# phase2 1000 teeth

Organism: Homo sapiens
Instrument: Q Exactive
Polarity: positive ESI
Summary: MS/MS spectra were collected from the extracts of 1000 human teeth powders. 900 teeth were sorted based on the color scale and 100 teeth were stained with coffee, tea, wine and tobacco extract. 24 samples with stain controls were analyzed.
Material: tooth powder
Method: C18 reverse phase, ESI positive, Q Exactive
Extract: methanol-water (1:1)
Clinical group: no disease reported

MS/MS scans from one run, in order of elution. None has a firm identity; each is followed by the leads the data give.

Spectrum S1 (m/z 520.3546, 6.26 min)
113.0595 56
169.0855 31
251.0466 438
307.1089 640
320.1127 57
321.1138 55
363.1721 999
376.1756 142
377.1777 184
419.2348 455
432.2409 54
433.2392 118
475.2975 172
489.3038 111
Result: [M+NH4]+ of C30H47O4P, probably bis(2,4-ditert-butylphenyl) ethyl phosphate, CCOP(=O)(Oc1ccc(C(C)(C)C)cc1C(C)(C)C)Oc1ccc(C(C)(C)C)cc1C(C)(C)C. Confidence 0.74.
Assigned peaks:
  475.2975 = C28H44O4P+ loss of C2H7N
  419.2348 = C24H36O4P+
  363.1721 = C20H28O4P+
  307.1089 = C16H20O4P+
  251.0466 = C12H12O4P+
Chance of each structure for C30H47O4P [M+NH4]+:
  0.74 bis(2,4-ditert-butylphenyl) ethyl phosphate, CCOP(=O)(Oc1ccc(C(C)(C)C)cc1C(C)(C)C)Oc1ccc(C(C)(C)C)cc1C(C)(C)C
  0.26 something else

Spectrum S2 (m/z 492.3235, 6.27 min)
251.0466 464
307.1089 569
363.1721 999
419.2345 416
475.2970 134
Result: [M+NH4]+ of C28H43O4P; best candidate, uncertain: bis(2,4-ditert-butylphenyl) hydrogen phosphate, CC(C)(C)c1ccc(OP(=O)(O)Oc2ccc(C(C)(C)C)cc2C(C)(C)C)c(C(C)(C)C)c1. Class: Organic phosphoric acids and derivatives. Confidence 0.64.
Assigned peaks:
  475.2970 = C28H44O4P+ loss of NH3
  419.2345 = C24H36O4P+ loss of C4H11N
  363.1721 = C20H28O4P+
  307.1089 = C16H20O4P+
  251.0466 = C12H12O4P+
Chance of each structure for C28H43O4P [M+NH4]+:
  0.64 bis(2,4-ditert-butylphenyl) hydrogen phosphate, CC(C)(C)c1ccc(OP(=O)(O)Oc2ccc(C(C)(C)C)cc2C(C)(C)C)c(C(C)(C)C)c1
  0.04 bis(2,6-ditert-butylphenyl) hydrogen phosphate, CC(C)(C)c1cccc(C(C)(C)C)c1OP(=O)(O)Oc1c(C(C)(C)C)cccc1C(C)(C)C
  0.03 bis(3,5-ditert-butylphenyl) hydrogen phosphate, CC(C)(C)c1cc(OP(=O)(O)Oc2cc(C(C)(C)C)cc(C(C)(C)C)c2)cc(C(C)(C)C)c1
  0.29 something else

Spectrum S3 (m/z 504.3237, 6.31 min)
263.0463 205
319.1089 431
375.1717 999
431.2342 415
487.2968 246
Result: [M+NH4]+ of C29H43O4P; best candidate, uncertain: CC(C)(C)c1cc2c(c(C(C)(C)C)c1)OP(=O)(O)Oc1c(cc(C(C)(C)C)cc1C(C)(C)C)C2. Confidence 0.63.
Assigned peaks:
  487.2968 = C29H44O4P+ loss of NH3
  431.2342 = C25H36O4P+ loss of C4H11N
  375.1717 = C21H28O4P+
  319.1089 = C17H20O4P+
  263.0463 = C13H12O4P+
Chance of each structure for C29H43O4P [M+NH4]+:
  0.63 CC(C)(C)c1cc2c(c(C(C)(C)C)c1)OP(=O)(O)Oc1c(cc(C(C)(C)C)cc1C(C)(C)C)C2
  0.37 something else

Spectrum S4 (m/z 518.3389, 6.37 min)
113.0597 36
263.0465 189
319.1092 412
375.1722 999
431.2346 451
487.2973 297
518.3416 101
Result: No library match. Formula candidates: C30H49NO4P+, score 0.47. Losses from the precursor: CH5N to 487.2973.

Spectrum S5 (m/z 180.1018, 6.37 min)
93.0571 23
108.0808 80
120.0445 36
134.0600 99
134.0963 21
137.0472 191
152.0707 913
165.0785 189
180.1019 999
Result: [M+H]+ of C10H13NO2; best candidate, uncertain: ethyl 4-(methylamino)benzoate, CCOC(=O)c1ccc(NC)cc1. Class: Benzene and substituted derivatives. Confidence 0.54.
Assigned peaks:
  180.1019 = precursor
  165.0785 = C9H11NO2+•
  152.0707 = C8H10NO2+ loss of C2H4
  137.0472 = C7H7NO2+•
  134.0600 = C8H8NO+ loss of C2H6O
  108.0808 = C7H10N+ loss of C3H4O2
Chance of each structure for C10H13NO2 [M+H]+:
  0.54 ethyl 4-(methylamino)benzoate, CCOC(=O)c1ccc(NC)cc1
  0.46 something else

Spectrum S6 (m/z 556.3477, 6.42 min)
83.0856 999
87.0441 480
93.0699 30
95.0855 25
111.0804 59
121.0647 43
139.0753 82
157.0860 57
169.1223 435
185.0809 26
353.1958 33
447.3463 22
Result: Tentative composition C29H50NO9+. Confidence 0.51.
Assigned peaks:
  169.1223 = C10H17O2+
  157.0860 = C8H13O3+
  139.0753 = C8H11O2+
  121.0647 = C8H9O+
  111.0804 = C7H11O+
  87.0441 = C4H7O2+
  83.0856 = C6H11+

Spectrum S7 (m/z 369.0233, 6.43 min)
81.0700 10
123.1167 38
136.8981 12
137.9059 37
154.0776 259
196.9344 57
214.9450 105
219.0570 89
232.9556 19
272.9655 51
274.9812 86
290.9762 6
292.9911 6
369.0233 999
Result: Likely inorganic or metal-containing ion. This scan alone may not settle the call. Confidence 0.78.

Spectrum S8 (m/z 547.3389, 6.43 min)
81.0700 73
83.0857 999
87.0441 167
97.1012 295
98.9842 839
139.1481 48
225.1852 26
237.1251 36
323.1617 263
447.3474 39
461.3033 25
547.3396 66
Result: Likely formula C28H51O8P ([M+H]+, ion C28H52O8P+). Class: Organic phosphoric acids and derivatives. Confidence 0.89.
Assigned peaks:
  547.3396 = precursor
  323.1617 = C14H28O6P+
  139.1481 = C10H19+
  98.9842 = H4O4P+
  97.1012 = C7H13+
  87.0441 = C4H7O2+
  83.0857 = C6H11+
  81.0700 = C6H9+
Chance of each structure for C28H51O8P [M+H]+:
  0.48 C=C(C)C(=O)OCCCCCCCCCCOP(=O)(O)OCCCCCCCCCCOC(=O)C(=C)C
  0.17 CC=CC(=O)OCCCCCCCCCCOP(=O)(O)OCCCCCCCCCCOC(=O)C=CC
  0.35 something else

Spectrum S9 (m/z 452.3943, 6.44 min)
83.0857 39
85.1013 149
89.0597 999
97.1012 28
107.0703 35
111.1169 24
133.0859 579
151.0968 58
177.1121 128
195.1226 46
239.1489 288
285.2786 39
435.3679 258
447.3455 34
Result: [M+NH4]+ of C24H50O6; probably CCCCCCCCCCCCCCOCCOCCOCCOCCOCCO or a near isomer. Class: Organooxygen compounds. Confidence 0.73.
Assigned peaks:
  435.3679 = C24H51O6+ loss of NH3
  239.1489 = C10H23O6+
  195.1226 = C8H19O5+
  151.0968 = C6H15O4+
  85.1013 = C6H13+
Chance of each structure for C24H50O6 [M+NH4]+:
  0.73 CCCCCCCCCCCCCCOCCOCCOCCOCCOCCO
  0.27 something else

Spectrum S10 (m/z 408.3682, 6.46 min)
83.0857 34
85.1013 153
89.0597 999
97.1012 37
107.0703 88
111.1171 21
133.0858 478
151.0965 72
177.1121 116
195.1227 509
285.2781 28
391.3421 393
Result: Tentatively 2-[2-[2-(2-tetradecoxyethoxy)ethoxy]ethoxy]ethanol, CCCCCCCCCCCCCCOCCOCCOCCOCCO or a related isomer (C22H46O5, [M+NH4]+). Class: Organooxygen compounds. Confidence 0.69.
Assigned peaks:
  391.3421 = C22H47O5+ loss of NH3
  195.1227 = C8H19O5+
  151.0965 = C6H15O4+
  107.0703 = C4H11O3+
  85.1013 = C6H13+
Chance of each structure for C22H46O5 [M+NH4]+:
  0.69 2-[2-[2-(2-tetradecoxyethoxy)ethoxy]ethoxy]ethanol, CCCCCCCCCCCCCCOCCOCCOCCOCCO
  0.31 something else

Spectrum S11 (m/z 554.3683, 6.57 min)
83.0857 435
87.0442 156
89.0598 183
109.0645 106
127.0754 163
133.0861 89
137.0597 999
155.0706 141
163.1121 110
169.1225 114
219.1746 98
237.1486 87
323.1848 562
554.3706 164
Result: Tentative composition C30H52NO8+. Confidence 0.81.
Assigned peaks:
  554.3706 = precursor
  323.1848 = C18H27O5+
  237.1486 = C14H21O3+
  219.1746 = C15H23O+
  169.1225 = C10H17O2+
  163.1121 = C11H15O+
  155.0706 = C8H11O3+
  137.0597 = C8H9O2+
  127.0754 = C7H11O2+
  109.0645 = C7H9O+
  87.0442 = C4H7O2+
  83.0857 = C6H11+

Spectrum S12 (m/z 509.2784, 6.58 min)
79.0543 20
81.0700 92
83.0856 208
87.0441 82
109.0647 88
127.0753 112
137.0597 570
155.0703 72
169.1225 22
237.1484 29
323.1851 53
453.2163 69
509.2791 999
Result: Tentative composition C29H43NaO4P+. This ion alone may not settle the call.

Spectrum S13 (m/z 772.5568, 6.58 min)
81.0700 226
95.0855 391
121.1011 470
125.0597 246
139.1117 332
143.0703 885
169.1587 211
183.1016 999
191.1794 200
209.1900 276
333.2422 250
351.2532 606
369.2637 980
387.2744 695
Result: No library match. No formula scored well. Small ions: 169.1587 C11H21O+, 143.0703 C7H11O3+, 139.1117 C9H15O+, 125.0597 C7H9O2+, 121.1011 C9H13+, 95.0855 C7H11+, 81.0700 C6H9+.

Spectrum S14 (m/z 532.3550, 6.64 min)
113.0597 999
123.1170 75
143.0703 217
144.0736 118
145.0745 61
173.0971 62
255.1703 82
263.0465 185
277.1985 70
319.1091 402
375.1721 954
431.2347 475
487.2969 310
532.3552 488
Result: Tentative composition C31H48NO6+. What was isolated is the M+2 isotope of that ion.

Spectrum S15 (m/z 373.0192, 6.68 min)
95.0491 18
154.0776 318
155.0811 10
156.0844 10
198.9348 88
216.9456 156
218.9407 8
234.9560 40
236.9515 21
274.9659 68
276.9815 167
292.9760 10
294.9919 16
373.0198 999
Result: Likely inorganic or metal-containing ion. Confidence 0.80.

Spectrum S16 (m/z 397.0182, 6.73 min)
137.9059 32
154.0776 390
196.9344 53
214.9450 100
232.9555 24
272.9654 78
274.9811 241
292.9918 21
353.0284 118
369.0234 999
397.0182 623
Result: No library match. Formula candidates: C19H14BrN2O3+, score 0.34. Losses from the precursor: CO to 369.0234, CO2 to 353.0284.

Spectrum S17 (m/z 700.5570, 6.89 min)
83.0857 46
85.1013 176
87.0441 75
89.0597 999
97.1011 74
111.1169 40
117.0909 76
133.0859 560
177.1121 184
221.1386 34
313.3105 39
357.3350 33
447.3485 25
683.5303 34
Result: Tentatively CCCCCCCCCCCCCCCCOCCOCCOCCOCCOCCOCCOCCOCCOCCOCCO or a related isomer (C36H74O11, [M+NH4]+). Class: Organooxygen compounds. Confidence 0.51.
Assigned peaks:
  177.1121 = C8H17O4+
  133.0859 = C6H13O3+
  117.0909 = C6H13O2+
  97.1011 = C7H13+
  89.0597 = C4H9O2+
  87.0441 = C4H7O2+
  85.1013 = C6H13+
  83.0857 = C6H11+
Chance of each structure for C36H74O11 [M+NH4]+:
  0.51 CCCCCCCCCCCCCCCCOCCOCCOCCOCCOCCOCCOCCOCCOCCOCCO
  0.49 something else

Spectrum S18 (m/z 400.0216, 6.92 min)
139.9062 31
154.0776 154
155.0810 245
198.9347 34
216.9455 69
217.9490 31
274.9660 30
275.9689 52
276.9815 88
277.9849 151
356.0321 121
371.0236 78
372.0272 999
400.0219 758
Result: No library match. No formula scored well. Losses from the precursor: CO to 372.0272, CO2 to 356.0321.

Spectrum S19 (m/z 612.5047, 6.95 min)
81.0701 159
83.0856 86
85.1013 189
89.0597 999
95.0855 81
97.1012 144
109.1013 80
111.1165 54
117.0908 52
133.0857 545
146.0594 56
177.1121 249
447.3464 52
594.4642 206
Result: Tentatively CCCCCCCCCCCCCCCCOCCOCCOCCOCCOCCOCCOCCOCCO or a related isomer (C32H66O9, [M+NH4]+). Class: Organooxygen compounds. Confidence 0.51.
Assigned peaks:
  117.0908 = C6H13O2+
  111.1165 = C8H15+
  109.1013 = C8H13+
  97.1012 = C7H13+
  95.0855 = C7H11+
  85.1013 = C6H13+
  83.0856 = C6H11+
  81.0701 = C6H9+
Chance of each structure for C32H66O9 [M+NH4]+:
  0.51 CCCCCCCCCCCCCCCCOCCOCCOCCOCCOCCOCCOCCOCCO
  0.49 something else

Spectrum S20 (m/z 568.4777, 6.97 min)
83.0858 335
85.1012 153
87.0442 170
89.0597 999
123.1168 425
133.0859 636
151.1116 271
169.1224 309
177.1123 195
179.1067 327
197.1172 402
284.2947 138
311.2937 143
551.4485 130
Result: Tentative composition C30H66NO8+. Confidence 0.57.
Assigned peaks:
  311.2937 = C20H39O2+
  284.2947 = C18H38NO+
  197.1172 = C11H17O3+
  179.1067 = C11H15O2+
  169.1224 = C10H17O2+
  151.1116 = C10H15O+
  123.1168 = C9H15+
  87.0442 = C4H7O2+
  85.1012 = C6H13+
  83.0858 = C6H11+
Chance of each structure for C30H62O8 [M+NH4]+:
  0.29 CCCCCCCCCCCCCCCCOCCOCCOCCOCCOCCOCCOCCO
  0.71 something else

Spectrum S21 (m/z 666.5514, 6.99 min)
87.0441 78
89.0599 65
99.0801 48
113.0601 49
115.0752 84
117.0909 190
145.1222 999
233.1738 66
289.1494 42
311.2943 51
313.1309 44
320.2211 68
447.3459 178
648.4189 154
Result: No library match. Formula candidates: C36H76NO9+, score 0.65. Top candidate: [M+NH4]+ of C36H72O9. Under C36H76NO9+: assigned ions: 320.2211 C19H30NO3+, 311.2943 C20H39O2+, 233.1738 C12H25O4+, 145.1222 C8H17O2+, 117.0909 C6H13O2+, 115.0752 C6H11O2+, 113.0601 C6H9O2+, 99.0801 C6H11O+, 87.0441 C4H7O2+.

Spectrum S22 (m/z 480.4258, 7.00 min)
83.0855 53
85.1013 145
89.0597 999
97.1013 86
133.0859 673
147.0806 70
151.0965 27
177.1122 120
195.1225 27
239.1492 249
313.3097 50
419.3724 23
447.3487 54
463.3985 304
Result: Tentatively 2-[2-[2-[2-(2-hexadecoxyethoxy)ethoxy]ethoxy]ethoxy]ethanol, CCCCCCCCCCCCCCCCOCCOCCOCCOCCOCCO or a related isomer (C26H54O6, [M+NH4]+). Class: Organooxygen compounds. Confidence 0.69.
Assigned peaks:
  463.3985 = C26H55O6+ loss of NH3
  239.1492 = C10H23O6+
  147.0806 = C10H11O+
  97.1013 = C7H13+
  85.1013 = C6H13+
  83.0855 = C6H11+
Chance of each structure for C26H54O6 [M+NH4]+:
  0.69 2-[2-[2-[2-(2-hexadecoxyethoxy)ethoxy]ethoxy]ethoxy]ethanol, CCCCCCCCCCCCCCCCOCCOCCOCCOCCOCCO
  0.31 something else

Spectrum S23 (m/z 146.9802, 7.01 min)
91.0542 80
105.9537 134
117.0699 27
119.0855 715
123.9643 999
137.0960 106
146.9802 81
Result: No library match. No formula scored well.

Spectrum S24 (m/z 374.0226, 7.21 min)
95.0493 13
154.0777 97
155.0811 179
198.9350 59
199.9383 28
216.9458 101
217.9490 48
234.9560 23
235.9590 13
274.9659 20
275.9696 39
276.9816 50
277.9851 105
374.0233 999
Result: Likely inorganic or metal-containing ion. Confidence 0.80.

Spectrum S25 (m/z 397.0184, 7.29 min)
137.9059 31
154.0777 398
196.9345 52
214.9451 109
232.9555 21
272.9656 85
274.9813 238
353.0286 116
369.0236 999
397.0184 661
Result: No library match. Formula candidates: C19H14BrN2O3+, score 0.15. Losses from the precursor: CO to 369.0236, CO2 to 353.0286.

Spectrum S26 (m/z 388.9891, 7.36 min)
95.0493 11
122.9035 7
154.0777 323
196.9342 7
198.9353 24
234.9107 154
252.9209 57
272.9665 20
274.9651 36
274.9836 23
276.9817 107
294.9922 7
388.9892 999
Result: Likely inorganic or metal-containing ion. Confidence 0.80.

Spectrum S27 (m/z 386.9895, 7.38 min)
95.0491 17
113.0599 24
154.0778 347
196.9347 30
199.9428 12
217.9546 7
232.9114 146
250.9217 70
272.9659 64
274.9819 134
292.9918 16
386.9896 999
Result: Likely inorganic or metal-containing ion. Confidence 0.80.

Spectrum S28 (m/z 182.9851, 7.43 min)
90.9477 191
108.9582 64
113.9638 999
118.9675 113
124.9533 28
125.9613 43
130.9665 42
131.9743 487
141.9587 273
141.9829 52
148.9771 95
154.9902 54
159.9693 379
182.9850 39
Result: Likely iron adduct ion: FeC5H7N2O2+. Confidence 0.91.

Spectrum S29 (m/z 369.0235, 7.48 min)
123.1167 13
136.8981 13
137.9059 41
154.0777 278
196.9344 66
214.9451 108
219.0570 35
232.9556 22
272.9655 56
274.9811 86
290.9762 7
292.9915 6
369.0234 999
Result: Likely inorganic or metal-containing ion. Confidence 0.80.
